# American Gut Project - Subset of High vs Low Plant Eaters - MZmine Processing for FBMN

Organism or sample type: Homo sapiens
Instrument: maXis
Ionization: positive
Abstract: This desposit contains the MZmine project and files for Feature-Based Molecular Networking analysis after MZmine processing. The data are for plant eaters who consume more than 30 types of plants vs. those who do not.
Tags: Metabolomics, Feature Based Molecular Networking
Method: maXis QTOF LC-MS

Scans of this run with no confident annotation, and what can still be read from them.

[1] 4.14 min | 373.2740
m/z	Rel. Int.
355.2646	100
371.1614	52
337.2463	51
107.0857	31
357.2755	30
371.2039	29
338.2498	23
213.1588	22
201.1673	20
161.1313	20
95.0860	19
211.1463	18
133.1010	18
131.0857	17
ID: Composition C24H37O3+; not identified further.

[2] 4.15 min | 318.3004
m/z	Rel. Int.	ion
318.3004	100	precursor
256.2642	14	C16H34NO+ (C2H6O2 lost)
88.0754	3	C4H10NO+
109.1006	2	C8H13+
257.2672	2
102.0915	2	C5H12NO+
81.0711	2
300.2870	1
212.2364	1
113.0604	1	C6H9O2+
95.0847	1	C7H11+
107.0864	1	C8H11+
171.1385	1	C10H19O2+ (C8H21NO lost)
123.1165	1	C9H15+ (C9H25NO3 lost)
ID: C18H40NO3+; most likely C18H39NO3 as [M+H]+. No structure assigned. Estimated probability 0.88.

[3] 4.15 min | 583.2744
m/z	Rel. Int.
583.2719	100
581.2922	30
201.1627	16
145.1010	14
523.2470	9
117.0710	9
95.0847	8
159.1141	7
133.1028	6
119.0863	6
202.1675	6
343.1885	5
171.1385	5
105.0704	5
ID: Fragments with one fitting formula: 171.1385 C10H19O2+, 145.1010 C11H13+, 105.0704 C8H9+.

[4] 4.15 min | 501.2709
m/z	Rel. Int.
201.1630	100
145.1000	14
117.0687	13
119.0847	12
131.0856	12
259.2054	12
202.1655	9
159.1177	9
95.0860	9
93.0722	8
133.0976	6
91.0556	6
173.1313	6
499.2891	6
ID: Fragments with one fitting formula: 133.0976 C5H13N2O2+, 131.0856 C10H11+, 95.0860 C7H11+.

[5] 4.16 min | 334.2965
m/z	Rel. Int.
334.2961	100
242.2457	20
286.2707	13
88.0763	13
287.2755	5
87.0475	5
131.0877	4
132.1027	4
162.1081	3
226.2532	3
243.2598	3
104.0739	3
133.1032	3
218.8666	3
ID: Ion formula probably C18H40NO4+. A better scan would help confirm this.

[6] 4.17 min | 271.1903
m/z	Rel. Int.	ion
95.0864	100	C7H11+ (C8H16O4 lost)
81.0702	64	C6H9+ (C9H18O4 lost)
109.1009	42	C8H13+ (C7H14O4 lost)
256.2627	16
151.1508	15
88.0831	13
131.0888	13
96.0912	11
91.0546	11	C7H7+ (C8H20O4 lost)
228.1850	10
192.1892	9
99.0792	9
230.2501	8
152.1482	8
ID: C15H27O4+; most likely C15H26O4 as [M+H]+. No structure assigned. Estimated probability 0.79.

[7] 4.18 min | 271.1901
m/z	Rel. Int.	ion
95.0862	100	C7H11+ (C8H16O4 lost)
151.1478	71	C11H19+ (C4H8O4 lost)
81.0705	49	C6H9+ (C9H18O4 lost)
109.1010	29	C8H13+ (C7H14O4 lost)
99.0801	10	C6H11O+ (C9H16O3 lost)
152.1526	8
96.0900	6
113.0985	6
83.0856	5	C6H11+ (C9H16O4 lost)
79.0530	4
256.2719	4
211.1672	3
167.1462	3
82.0750	3
ID: C15H27O4+; most likely C15H26O4 as [M+H]+. No structure assigned. Estimated probability 0.87.

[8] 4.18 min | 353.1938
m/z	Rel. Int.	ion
353.1935	100	precursor
293.1725	44	C15H26NaO4+ (C2H4O2 lost)
351.2172	14
95.0854	13	C7H11+
151.1496	11
294.1764	10
233.1534	8	C15H21O2+ (C2H9NaO4 lost)
109.1008	5	C8H13+
175.1447	4
271.1899	3	C15H27O4+ (C2H3NaO2 lost)
131.0835	3
79.0556	3
96.0881	3
195.1357	2	C10H20NaO2+ (C7H10O4 lost)
ID: Ion formula probably C17H30NaO6+. A better scan would help confirm this. Estimated probability 0.82.

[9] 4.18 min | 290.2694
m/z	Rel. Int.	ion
290.2693	100	precursor
242.2477	44	C15H32NO+ (CH4O2 lost)
88.0765	14	C4H10NO+
243.2510	9
118.0865	6	C5H12NO2+ (C11H24O lost)
122.0807	3	C4H12NO3+ (C12H24 lost)
85.1021	3	C6H13+
104.0696	2
222.9822	2
272.2538	2
75.0648	2
210.1208	1
239.1180	1
181.0851	1
ID: Ion formula probably C16H36NO3+. A better scan would help confirm this. Estimated probability 0.82.

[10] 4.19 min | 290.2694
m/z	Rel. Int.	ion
290.2687	100	precursor
242.2487	29	C15H32NO+ (CH4O2 lost)
88.0759	13	C4H10NO+
243.2506	6
122.0804	2	C4H12NO3+ (C12H24 lost)
118.0851	2
86.0605	2	C4H8NO+
288.2886	2
104.0707	1	C4H10NO2+ (C12H26O lost)
228.2272	1
85.1006	1
246.2385	1
272.2584	1
261.3067	1
ID: Ion formula probably C16H36NO3+. Estimated probability 0.50.
Candidates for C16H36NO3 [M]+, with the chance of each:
  dodecyl-hydroxy-bis(2-hydroxyethyl)azanium, CCCCCCCCCCCC[N+](O)(CCO)CCO: 0.43
  other: 0.57

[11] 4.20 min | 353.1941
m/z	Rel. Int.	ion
353.1939	100	precursor
293.1716	34	C15H26NaO4+ (C2H4O2 lost)
351.2137	15
95.0845	12
81.0701	4	C6H9+
133.1006	4	C10H13+
233.1472	4
151.1480	3	C11H19+
109.1014	3	C8H13+
294.1703	2
313.1877	2
152.1521	2
105.0695	2	C8H9+
292.1969	2
ID: Ion formula probably C17H30NaO6+. A better scan would help confirm this. Estimated probability 0.81.

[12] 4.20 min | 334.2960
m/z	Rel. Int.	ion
334.2943	100	precursor
242.2486	21	C15H32NO+ (C3H8O3 lost)
286.2747	10	C17H36NO2+ (CH4O2 lost)
132.1027	6	C6H14NO2+
88.0763	4	C4H10NO+
243.2501	3
95.0875	2
162.1112	2
104.0705	2	C4H10NO2+
96.0902	2
287.2762	1
153.1585	1
254.2492	1
82.0738	1
ID: C18H40NO4+; most likely C18H39NO4 as [M+H]+. No structure assigned. Estimated probability 0.83.
Candidates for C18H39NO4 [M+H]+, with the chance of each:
  CCCCCCCCCCCC[N+]([O-])(CCO)CCOCCO (in silico): 0.12
  3-[2,3-dihydroxypropyl(dodecyl)amino]propane-1,2-diol, CCCCCCCCCCCCN(CC(O)CO)CC(O)CO: 0.12
  other: 0.76

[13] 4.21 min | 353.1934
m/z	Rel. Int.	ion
353.1941	100	precursor
293.1747	25	C17H25O4+ (H5NaO2 lost)
95.0862	19	C7H11+
351.2126	18
294.1747	4
151.1478	4	C11H19+
291.1995	4
159.1142	4
109.1045	3
81.0341	2	C5H5O+
233.1500	2
271.1908	2	C15H27O4+ (C2H3NaO2 lost)
151.1138	2
211.1765	2
ID: Ion formula probably C17H30NaO6+. A better scan would help confirm this. Estimated probability 0.82.

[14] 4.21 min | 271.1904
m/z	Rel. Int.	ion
95.0854	100	C7H11+ (C8H16O4 lost)
109.1018	62	C8H13+ (C7H14O4 lost)
151.1474	55	C11H19+ (C4H8O4 lost)
96.0889	18
81.0706	16	C6H9+ (C9H18O4 lost)
254.2488	16
212.2399	12
97.1000	11
99.0775	10
94.0761	7
211.1707	6
95.0480	6
109.9668	5
86.0600	5
ID: C15H27O4+; most likely C15H26O4 as [M+H]+. No structure assigned. A better scan would help confirm this. Estimated probability 0.84.

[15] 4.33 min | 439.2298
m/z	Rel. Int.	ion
439.2301	100	precursor
199.1694	28	C12H23O2+
379.2112	16	C21H31O6+ (H5NaO2 lost)
437.2506	11
319.1880	5	C17H28NaO4+ (C4H8O4 lost)
177.1638	5	C13H21+
200.1719	4
380.2136	4
121.1003	4	C9H13+
89.0600	3	C4H9O2+
133.0868	2	C6H13O3+
107.0848	2	C8H11+
147.1188	2
95.0872	2
ID: C21H36NaO8+; most likely C21H36O8 as [M+Na]+. No structure assigned. Estimated probability 0.90.
Candidates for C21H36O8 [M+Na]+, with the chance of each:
  [(2S,3S,4R)-2,3,4-triacetyloxytridecyl] acetate, CCCCCCCCCC(OC(C)=O)C(OC(C)=O)C(COC(C)=O)OC(C)=O: 0.16
  [7-acetyloxy-4,4-bis(3-acetyloxypropyl)heptyl] acetate, CC(=O)OCCCC(CCCOC(C)=O)(CCCOC(C)=O)CCCOC(C)=O: 0.09
  other: 0.75

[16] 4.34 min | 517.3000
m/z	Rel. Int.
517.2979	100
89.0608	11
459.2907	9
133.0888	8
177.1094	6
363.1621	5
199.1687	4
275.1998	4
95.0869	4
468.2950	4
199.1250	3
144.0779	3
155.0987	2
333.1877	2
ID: No annotation.

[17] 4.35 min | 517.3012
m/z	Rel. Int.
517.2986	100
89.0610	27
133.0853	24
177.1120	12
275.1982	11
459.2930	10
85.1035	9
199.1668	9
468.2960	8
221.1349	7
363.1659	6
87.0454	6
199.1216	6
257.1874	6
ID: Unassigned.

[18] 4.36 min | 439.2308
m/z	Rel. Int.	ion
439.2320	100	precursor
437.2530	22
379.2083	21	C19H32NaO6+ (C2H4O2 lost)
199.1695	14	C12H23O2+
95.0861	7	C7H11+
319.1876	6	C17H28NaO4+ (C4H8O4 lost)
377.2286	6
121.0983	5
149.1313	3
107.0848	3	C8H11+
200.1723	3
177.1658	3
135.1176	3	C10H15+
380.2120	3
ID: Ion formula probably C21H36NaO8+. A better scan would help confirm this. Estimated probability 0.71.

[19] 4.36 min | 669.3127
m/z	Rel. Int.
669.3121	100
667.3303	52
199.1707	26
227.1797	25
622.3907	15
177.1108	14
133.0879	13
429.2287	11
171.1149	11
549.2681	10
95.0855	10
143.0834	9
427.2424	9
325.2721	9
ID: Fragments with one fitting formula: 95.0855 C7H11+.

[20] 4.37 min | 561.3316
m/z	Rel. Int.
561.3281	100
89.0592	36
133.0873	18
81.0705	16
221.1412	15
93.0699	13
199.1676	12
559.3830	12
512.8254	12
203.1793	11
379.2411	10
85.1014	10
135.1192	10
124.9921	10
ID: Fragments with one fitting formula: 93.0699 C7H9+, 89.0592 C4H9O2+, 85.1014 C6H13+. Commonly read as 89.0592 (polyethylene glycol unit), though other structures fit.

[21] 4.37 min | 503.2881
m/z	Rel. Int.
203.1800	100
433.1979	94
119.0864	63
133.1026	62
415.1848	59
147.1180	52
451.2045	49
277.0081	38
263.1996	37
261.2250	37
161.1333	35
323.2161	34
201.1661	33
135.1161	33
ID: Not annotated.

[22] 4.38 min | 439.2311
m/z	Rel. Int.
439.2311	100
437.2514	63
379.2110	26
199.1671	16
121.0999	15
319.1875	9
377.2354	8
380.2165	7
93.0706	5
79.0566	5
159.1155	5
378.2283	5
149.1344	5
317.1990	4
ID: Ion formula probably C21H36NaO8+. A better scan would help confirm this.

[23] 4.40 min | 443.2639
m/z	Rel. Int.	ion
203.1796	100	C15H23+
147.1171	57	C11H15+
133.1007	41	C10H13+
95.0859	41	C7H11+
161.1325	39	C12H17+
119.0865	35	C9H11+
91.0576	29
441.2512	23
105.0691	19	C8H9+
79.0556	19
121.1025	17
109.0992	16
123.1143	16
163.1457	15
ID: Ion formula probably C23H39O8+. A better scan would help confirm this. Estimated probability 0.87.
Candidates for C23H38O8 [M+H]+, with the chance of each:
  Cochliobolin E, CC(=O)OCC1C2C(COC3OC(CO)C(O)C(O)C3O)=C(C)C1(C)CCC2C(C)C: 0.11
  other: 0.89

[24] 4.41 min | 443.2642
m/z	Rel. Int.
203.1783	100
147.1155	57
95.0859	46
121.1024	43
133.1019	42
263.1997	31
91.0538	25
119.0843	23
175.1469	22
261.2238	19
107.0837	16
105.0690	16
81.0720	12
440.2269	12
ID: Ion formula probably C23H39O8+. A better scan would help confirm this.

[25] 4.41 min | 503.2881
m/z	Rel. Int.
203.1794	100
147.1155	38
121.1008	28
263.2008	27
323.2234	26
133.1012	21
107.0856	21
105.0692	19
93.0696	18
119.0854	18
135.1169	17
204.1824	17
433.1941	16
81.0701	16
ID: Fragments with one fitting formula: 135.1169 C10H15+, 133.1012 C10H13+, 121.1008 C9H13+, 119.0854 C9H11+, 107.0856 C8H11+, 93.0696 C7H9+, 81.0701 C6H9+.

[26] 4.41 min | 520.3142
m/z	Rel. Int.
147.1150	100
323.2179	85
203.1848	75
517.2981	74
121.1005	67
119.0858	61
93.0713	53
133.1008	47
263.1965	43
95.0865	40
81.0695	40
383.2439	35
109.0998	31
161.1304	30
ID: Fragments with one fitting formula: 133.1008 C10H13+, 119.0858 C9H11+, 81.0695 C6H9+.

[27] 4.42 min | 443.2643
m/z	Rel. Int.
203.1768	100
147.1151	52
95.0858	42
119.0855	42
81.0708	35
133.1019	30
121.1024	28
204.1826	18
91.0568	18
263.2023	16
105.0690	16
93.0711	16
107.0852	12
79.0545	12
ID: Ion formula probably C23H39O8+. A better scan would help confirm this.

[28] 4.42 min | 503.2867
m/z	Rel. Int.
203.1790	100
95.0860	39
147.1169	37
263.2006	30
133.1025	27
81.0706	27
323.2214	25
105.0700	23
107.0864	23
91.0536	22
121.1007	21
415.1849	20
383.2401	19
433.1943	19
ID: Fragments with one fitting formula: 147.1169 C11H15+, 105.0700 C8H9+, 95.0860 C7H11+.

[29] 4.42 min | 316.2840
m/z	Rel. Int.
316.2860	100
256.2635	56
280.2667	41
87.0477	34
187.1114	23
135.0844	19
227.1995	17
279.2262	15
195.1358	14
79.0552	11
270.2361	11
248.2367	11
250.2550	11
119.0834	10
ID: Ion formula probably C18H38NO3+.
